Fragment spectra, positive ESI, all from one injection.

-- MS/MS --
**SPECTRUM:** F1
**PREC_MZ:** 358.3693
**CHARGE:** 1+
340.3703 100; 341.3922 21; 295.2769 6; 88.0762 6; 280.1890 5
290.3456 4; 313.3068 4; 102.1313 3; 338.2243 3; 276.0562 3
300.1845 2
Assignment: Best ion formula, uncertain: C22H48NO2+. Retention 27.6 min.

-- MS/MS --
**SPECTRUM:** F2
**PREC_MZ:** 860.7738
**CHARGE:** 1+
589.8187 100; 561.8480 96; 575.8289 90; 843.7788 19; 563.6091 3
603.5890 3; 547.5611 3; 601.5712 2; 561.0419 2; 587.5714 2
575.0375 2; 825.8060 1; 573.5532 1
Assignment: Best ion formula, uncertain: C54H102NO6+. Much of the strong signal is not assigned to this ion. Retention 27.6 min.

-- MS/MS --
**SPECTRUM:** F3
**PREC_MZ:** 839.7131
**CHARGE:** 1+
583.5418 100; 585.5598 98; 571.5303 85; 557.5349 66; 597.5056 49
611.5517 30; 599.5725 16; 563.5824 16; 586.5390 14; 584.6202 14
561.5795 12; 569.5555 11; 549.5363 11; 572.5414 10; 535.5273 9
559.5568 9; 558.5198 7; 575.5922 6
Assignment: Best ion formula, uncertain: C52H96NaO6+. This ion alone may not settle the call. Retention 27.6 min.

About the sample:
Organism or sample type: Homo sapiens
MS platform: LTQ Orbitrap Velos
Time: 48 h
Treatment: viral protein NSP13 plasmid
Strain: HEK293T
Material: cells
Data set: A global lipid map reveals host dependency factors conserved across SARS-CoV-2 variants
